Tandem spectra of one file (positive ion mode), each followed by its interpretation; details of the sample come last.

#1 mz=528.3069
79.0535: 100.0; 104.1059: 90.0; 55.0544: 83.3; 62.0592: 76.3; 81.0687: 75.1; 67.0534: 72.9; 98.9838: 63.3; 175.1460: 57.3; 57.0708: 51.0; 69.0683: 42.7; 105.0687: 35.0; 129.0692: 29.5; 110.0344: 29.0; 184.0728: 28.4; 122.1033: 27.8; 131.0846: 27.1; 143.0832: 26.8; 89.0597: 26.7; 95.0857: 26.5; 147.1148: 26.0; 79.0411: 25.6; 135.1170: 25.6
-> Small ions: 135.1170 C10H15+, 131.0846 C10H11+, 129.0692 C10H9+, 110.0344 C4H4N3O+, 95.0857 C7H11+, 89.0597 C4H9O2+, 79.0535 C6H7+, 67.0534 C5H7+, 62.0592 C2H8NO+, 55.0544 C4H7+. Possible markers: 89.0597 (polyethylene glycol unit). Retention 2.2 min.

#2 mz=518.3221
86.0963: 100.0 <C5H12N+>; 146.9814: 91.9 <C2H5NaO4P+>; 71.0855: 79.7 <C5H11+>; 57.0695: 65.2 <C4H9+>; 184.0724: 57.7; 313.2725: 44.6 <C19H37O3+>; 85.1008: 41.0 <C6H13+>; 95.0855: 40.8 <C7H11+>; 57.0338: 33.4 <C3H5O+>; 104.1065: 27.0 <C5H14NO+>; 89.0599: 26.3; 83.0843: 19.1; 81.0688: 18.1 <C6H9+>; 109.1008: 17.4 <C8H13+>; 69.0686: 15.1; 58.0732: 14.8; 136.9300: 13.3; 123.1169: 11.3 <C9H15+>; 181.0461: 10.2; 142.9379: 10.1; 67.0535: 9.7 <C5H7+>; 131.0859: 9.5 <C10H11+>
-> Probably PC O-16:0, C24H50NO7P, as [M+Na]+. Estimated probability 0.82. Retention 2.2 min.

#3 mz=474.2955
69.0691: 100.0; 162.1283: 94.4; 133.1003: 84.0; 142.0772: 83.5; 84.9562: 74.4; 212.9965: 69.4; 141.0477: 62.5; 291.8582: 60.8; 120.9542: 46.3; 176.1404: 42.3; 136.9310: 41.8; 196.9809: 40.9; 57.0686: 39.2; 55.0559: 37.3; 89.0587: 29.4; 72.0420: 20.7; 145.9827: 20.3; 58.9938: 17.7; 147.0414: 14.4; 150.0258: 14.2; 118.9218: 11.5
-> Tentative composition C22H46NNaO6P+. This scan alone may not settle the call. Retention 2.4 min.

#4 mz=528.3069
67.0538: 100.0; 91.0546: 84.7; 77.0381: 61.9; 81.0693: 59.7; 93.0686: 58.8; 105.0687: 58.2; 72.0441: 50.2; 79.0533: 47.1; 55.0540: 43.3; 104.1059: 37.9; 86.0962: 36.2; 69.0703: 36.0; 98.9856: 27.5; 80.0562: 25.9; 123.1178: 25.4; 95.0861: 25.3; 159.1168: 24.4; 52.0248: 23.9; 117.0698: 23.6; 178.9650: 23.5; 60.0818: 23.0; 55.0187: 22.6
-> Small ions: 159.1168 C12H15+, 117.0698 C9H9+, 95.0861 C7H11+, 91.0546 C7H7+, 86.0962 C5H12N+, 81.0693 C6H9+, 79.0533 C6H7+, 77.0381 C6H5+, 72.0441 C3H6NO+, 69.0703 C5H9+, 67.0538 C5H7+, 55.0540 C4H7+. Possible markers: 91.0546 (benzyl or tropylium), 86.0962 (leucine or isoleucine immonium). Formula candidates: C29H42N3O6+, score 0.11. Retention 2.2 min.

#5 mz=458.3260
55.0546: 100.0 <C4H7+>; 79.0547: 63.7 <C6H7+>; 81.0684: 60.3; 74.0602: 59.7; 95.0849: 53.5 <C7H11+>; 172.1329: 35.3 <C9H18NO2+>; 67.0547: 28.7 <C5H7+>; 91.0538: 26.0 <C7H7+>; 93.0706: 25.8 <C7H9+>; 69.0698: 19.0 <C5H9+>; 121.1026: 18.1; 119.0845: 14.7 <C9H11+>; 105.0692: 14.3 <C8H9+>; 133.0989: 13.9; 149.0174: 13.8; 65.0367: 13.7; 210.1079: 13.6; 108.0810: 13.5; 69.0335: 13.4 <C4H5O+>; 83.0863: 13.4 <C6H11+>; 131.0844: 11.7; 154.1208: 11.5
-> Tentative composition C28H44NO4+. Estimated probability 0.60. Retention 1.0 min.

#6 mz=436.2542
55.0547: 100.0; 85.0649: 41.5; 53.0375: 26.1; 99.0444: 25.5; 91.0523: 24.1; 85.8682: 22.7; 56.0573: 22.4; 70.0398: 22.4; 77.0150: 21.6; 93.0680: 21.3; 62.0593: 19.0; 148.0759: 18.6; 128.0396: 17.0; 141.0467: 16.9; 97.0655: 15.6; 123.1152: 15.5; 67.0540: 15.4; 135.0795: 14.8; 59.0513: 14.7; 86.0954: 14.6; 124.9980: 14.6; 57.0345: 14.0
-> Tentative composition C20H38NO9+. Retention 1.0 min.

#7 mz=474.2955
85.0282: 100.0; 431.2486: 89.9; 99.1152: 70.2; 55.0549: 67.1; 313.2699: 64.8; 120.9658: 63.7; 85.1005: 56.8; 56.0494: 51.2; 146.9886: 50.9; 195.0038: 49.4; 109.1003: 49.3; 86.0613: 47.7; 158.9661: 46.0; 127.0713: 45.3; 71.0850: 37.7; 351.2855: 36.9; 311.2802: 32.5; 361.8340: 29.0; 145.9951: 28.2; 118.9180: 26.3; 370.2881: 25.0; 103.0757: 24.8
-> Tentative composition C22H46NNaO6P+. Retention 2.4 min.

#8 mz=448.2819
83.0841: 100.0; 121.0272: 94.8; 120.9511: 93.9; 97.0631: 85.6; 107.0867: 81.5; 182.1534: 78.4 <C11H20NO+>; 144.0787: 66.1; 62.0593: 64.3 <C2H8NO+>; 124.0887: 61.2; 85.0284: 60.0 <C4H5O2+>; 110.9128: 58.4; 81.0343: 55.4 <C5H5O+>; 105.0694: 54.5 <C8H9+>; 412.7788: 41.0; 67.0548: 35.2 <C5H7+>; 95.0874: 32.3; 174.1256: 31.2; 81.0717: 27.6; 170.1063: 27.2; 97.0899: 4.2
-> Composition C22H43NO6P+; not identified further. Another ion of the same compound would help confirm this. Estimated probability 0.91. Retention 2.0 min.

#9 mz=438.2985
57.0697: 100.0 <C4H9+>; 56.0500: 91.8 <C3H6N+>; 55.0543: 84.0 <C4H7+>; 84.0803: 75.3 <C5H10N+>; 82.0644: 36.5 <C5H8N+>; 69.0695: 35.8 <C5H9+>; 70.0645: 15.6 <C4H8N+>; 67.0536: 14.8 <C5H7+>; 62.9640: 12.0; 85.0835: 11.8; 123.0537: 11.0; 71.0848: 10.3 <C5H11+>; 62.0588: 9.4; 68.0493: 8.8 <C4H6N+>; 136.0143: 8.2; 96.0821: 8.1; 71.0690: 8.0; 98.0961: 7.8 <C6H12N+>; 140.9500: 7.5; 81.0706: 7.5 <C6H9+>; 200.8944: 7.4; 165.0698: 7.0 <C13H9+>
-> Probably LPE O-16:1, C21H44NO6P, as [M+H]+. This scan alone may not settle the call. Estimated probability 0.70. Retention 2.4 min.

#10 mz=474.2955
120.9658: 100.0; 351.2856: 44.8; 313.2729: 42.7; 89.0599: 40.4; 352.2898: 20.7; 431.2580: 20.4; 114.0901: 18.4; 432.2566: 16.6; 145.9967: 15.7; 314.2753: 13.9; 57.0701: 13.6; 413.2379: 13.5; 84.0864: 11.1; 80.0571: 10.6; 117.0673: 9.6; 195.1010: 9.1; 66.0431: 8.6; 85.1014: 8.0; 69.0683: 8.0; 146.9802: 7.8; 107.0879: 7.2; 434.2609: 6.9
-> Tentative composition C22H46NNaO6P+. Retention 2.3 min.

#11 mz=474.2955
57.0691: 100.0 <C4H9+>; 55.0546: 76.9 <C4H7+>; 71.0851: 50.6 <C5H11+>; 136.9309: 43.7; 120.9640: 36.5; 83.0832: 32.0; 67.0552: 21.8; 120.0770: 21.3; 258.8428: 17.1; 58.0626: 15.8; 140.0169: 15.8; 123.0701: 14.9; 105.0682: 14.4; 111.1152: 13.9; 81.0692: 13.0 <C6H9+>; 86.0955: 12.7 <C5H12N+>; 118.9190: 12.1; 255.1511: 11.3; 89.0585: 9.3; 101.0710: 9.2; 178.9685: 9.1; 112.9912: 7.4
-> Tentative composition C22H46NNaO6P+. This scan alone may not settle the call. Estimated probability 0.81. Retention 2.3 min.

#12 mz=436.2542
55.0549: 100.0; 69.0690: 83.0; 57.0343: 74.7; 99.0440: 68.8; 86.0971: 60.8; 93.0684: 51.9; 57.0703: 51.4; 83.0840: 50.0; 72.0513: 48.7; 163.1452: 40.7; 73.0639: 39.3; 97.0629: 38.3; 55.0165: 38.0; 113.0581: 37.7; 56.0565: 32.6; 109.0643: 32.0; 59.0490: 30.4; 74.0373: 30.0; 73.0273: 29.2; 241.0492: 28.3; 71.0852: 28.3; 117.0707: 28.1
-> Tentative composition C20H38NO9+. This scan alone may not settle the call. Retention 1.0 min.

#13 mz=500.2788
79.0540: 100.0 <C6H7+>; 91.0543: 90.2 <C7H7+>; 93.0690: 56.0 <C7H9+>; 67.0546: 52.4 <C5H7+>; 81.0697: 51.5 <C6H9+>; 105.0701: 37.4 <C8H9+>; 57.0329: 34.4 <C3H5O+>; 95.0867: 28.3; 77.0380: 25.7 <C6H5+>; 55.0543: 20.4 <C4H7+>; 107.0868: 17.5; 117.0698: 16.5 <C9H9+>; 150.0692: 13.6; 131.0837: 13.2; 97.0648: 12.2 <C6H9O+>; 57.0689: 11.5 <C4H9+>; 99.0427: 11.3; 60.0808: 10.7 <C3H10N+>; 80.0569: 10.5; 58.0647: 10.4 <C3H8N+>; 86.0586: 10.3; 104.1065: 9.5 <C5H14NO+>
-> C25H43NO7P+; most likely C25H42NO7P as [M+H]+. No structure assigned. Estimated probability 0.80. Retention 1.5 min.

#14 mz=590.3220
104.1063: 100.0 <C5H14NO+>; 146.9814: 33.4 <C2H5NaO4P+>; 86.0966: 24.1 <C5H12N+>; 531.2444: 15.6; 532.2476: 5.9; 93.0690: 5.5 <C7H9+>; 60.0816: 4.9 <C3H10N+>; 385.2687: 4.4
-> A weak lead: LPC 22:6, C30H50NO7P, [M+Na]+. Estimated probability 0.67. Retention 1.9 min.

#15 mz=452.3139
62.0590: 100.0; 55.0547: 79.2 <C4H7+>; 57.0695: 67.6 <C4H9+>; 98.9840: 60.2 <H4O4P+>; 69.0690: 43.2 <C5H9+>; 97.1001: 33.2; 81.0533: 31.2; 102.0904: 30.9; 124.0153: 29.0; 81.0704: 24.5 <C6H9+>; 431.1811: 19.3; 98.0055: 18.7; 70.0732: 18.4; 73.0306: 17.3; 56.0551: 16.1; 135.1148: 13.9; 99.0426: 13.7; 110.1067: 13.5; 97.0288: 13.4 <C5H5O2+>; 71.0864: 13.1 <C5H11+>; 282.2769: 13.1; 106.0072: 12.4
-> Tentative composition C22H47NO6P+. Estimated probability 0.60. Retention 2.4 min.

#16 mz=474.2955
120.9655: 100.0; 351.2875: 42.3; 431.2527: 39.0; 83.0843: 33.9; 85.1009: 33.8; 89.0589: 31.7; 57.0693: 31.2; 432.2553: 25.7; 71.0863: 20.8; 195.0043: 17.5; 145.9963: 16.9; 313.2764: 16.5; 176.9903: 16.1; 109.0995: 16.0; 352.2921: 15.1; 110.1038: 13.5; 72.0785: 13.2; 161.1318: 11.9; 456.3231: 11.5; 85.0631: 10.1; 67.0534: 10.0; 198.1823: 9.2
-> Composition C22H46NNaO6P+; not identified further. Retention 2.3 min.

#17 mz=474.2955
431.2531: 100.0 <C20H41NaO6P+ (loss of C2H5N)>; 432.2561: 26.1; 474.2967: 17.7 <C22H46NNaO6P+ (precursor)>; 413.2404: 17.0 <C20H39NaO5P+ (loss of C2H7NO)>; 433.2306: 13.7; 133.0846: 8.7; 351.2865: 7.3 <C20H40NaO3+>; 145.9970: 7.1 <C2H6NNaO3P+>; 433.2570: 6.5; 415.2155: 4.9
-> Probably LPE O-17:1, C22H46NO6P, as [M+Na]+. Estimated probability 0.75. Retention 2.4 min.

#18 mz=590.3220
104.1063: 100.0 <C5H14NO+>; 86.0967: 55.8 <C5H12N+>; 81.0695: 15.3 <C6H9+>; 60.0800: 12.9 <C3H10N+>; 71.0729: 11.6; 95.0849: 10.0 <C7H11+>; 117.0687: 8.5; 67.0554: 6.2; 57.0327: 5.6 <C3H5O+>; 91.0545: 5.2 <C7H7+>; 79.0532: 5.1; 146.9825: 4.5 <C2H5NaO4P+>
-> A weak lead: LPC 22:6, C30H50NO7P, [M+Na]+. Estimated probability 0.65. Retention 1.9 min.

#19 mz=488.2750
120.9659: 100.0; 195.0022: 71.5 <C3H9NaO6P+>; 69.0701: 44.8 <C5H9+>; 81.0691: 44.3 <C6H9+>; 83.0854: 40.5 <C6H11+>; 95.0851: 40.4 <C7H11+>; 97.1001: 40.0; 325.2726: 37.6; 55.0544: 33.8 <C4H7+>; 176.9903: 26.6; 57.0337: 21.9 <C3H5O+>; 121.0998: 20.7; 93.0690: 18.2 <C7H9+>; 445.2306: 16.9 <C20H39NaO7P+ (loss of C2H5N)>; 67.0535: 16.8 <C5H7+>; 109.1005: 16.7 <C8H13+>; 57.0702: 13.4 <C4H9+>; 455.1881: 13.1; 107.0848: 12.9 <C8H11+>; 233.2277: 11.2; 443.1859: 10.4; 145.9961: 9.6
-> Composition C22H44NNaO7P+; not identified further. Class: Glycerophospholipids. This scan alone may not settle the call. Estimated probability 0.93. Retention 2.0 min.

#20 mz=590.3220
104.1061: 100.0 <C5H14NO+>; 86.0961: 24.5 <C5H12N+>; 131.0836: 10.6; 97.0992: 6.9; 56.0489: 6.8 <C3H6N+>; 119.0836: 6.8; 67.0524: 6.6; 73.0278: 6.6 <C3H5O2+>; 69.0703: 6.5 <C5H9+>; 198.9010: 6.0; 214.8765: 5.4; 270.0995: 5.1; 60.0796: 4.8; 319.1469: 4.4; 237.9110: 4.3; 71.0722: 4.2; 123.0419: 4.0 <C5H8NaO2+>
-> A weak lead: LPC 22:6, C30H50NO7P, [M+Na]+. This scan alone may not settle the call. Estimated probability 0.65. Retention 1.9 min.

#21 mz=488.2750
195.0022: 100.0 <C3H9NaO6P+>; 120.9652: 79.2; 97.1011: 49.3 <C7H13+>; 83.0849: 45.0 <C6H11+>; 69.0697: 42.8 <C5H9+>; 81.0693: 40.0 <C6H9+>; 325.2741: 30.4 <C20H37O3+>; 95.0851: 28.2 <C7H11+>; 445.2310: 27.8 <C20H39NaO7P+ (loss of C2H5N)>; 57.0700: 23.1 <C4H9+>; 67.0542: 19.7 <C5H7+>; 57.0332: 18.1 <C3H5O+>; 176.9923: 17.9 <C3H7NaO5P+>; 109.1016: 16.8 <C8H13+>; 55.0539: 16.6 <C4H7+>; 93.0690: 15.2 <C7H9+>; 71.0852: 13.4 <C5H11+>; 135.1165: 12.8 <C10H15+>; 365.2646: 11.3 <C20H38NaO4+>; 125.0952: 11.2 <C8H13O+>; 427.2194: 10.9 <C20H37NaO6P+ (loss of C2H7NO)>; 123.1162: 10.7 <C9H15+>
-> C22H44NNaO7P+; most likely C22H44NO7P as [M+Na]+. No structure assigned. This scan alone may not settle the call. Estimated probability 0.91. Retention 2.0 min.

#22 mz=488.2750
120.9649: 100.0; 69.0697: 54.7 <C5H9+>; 195.0030: 54.2 <C3H9NaO6P+>; 83.0849: 40.2 <C6H11+>; 95.0848: 38.9 <C7H11+>; 57.0331: 38.5 <C3H5O+>; 325.2738: 27.1 <C20H37O3+>; 71.0846: 24.6 <C5H11+>; 57.0692: 22.8 <C4H9+>; 55.0543: 17.5 <C4H7+>; 104.1059: 17.4; 176.9899: 15.6; 70.0646: 15.1 <C4H8N+>; 81.0684: 13.6; 98.0977: 12.7; 79.0542: 12.6 <C6H7+>; 125.0977: 11.7; 163.1093: 11.4 <C9H16NaO+>; 229.2175: 11.4; 192.9559: 11.4; 110.1032: 10.6; 151.1451: 10.0
-> Tentative composition C22H44NNaO7P+. Another ion of the same compound would help confirm this. Estimated probability 0.77. Retention 2.1 min.

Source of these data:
Species: Tunicata
Mass spectrometer: 6545 Q-TOF LC/MS
Preparation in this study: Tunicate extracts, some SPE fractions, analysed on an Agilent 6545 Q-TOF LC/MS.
Method: Agilent 6545 Q-TOF LC/MS
Material: tunicate
Data set: South African Tunicate 2018 collection in Algoa Bay
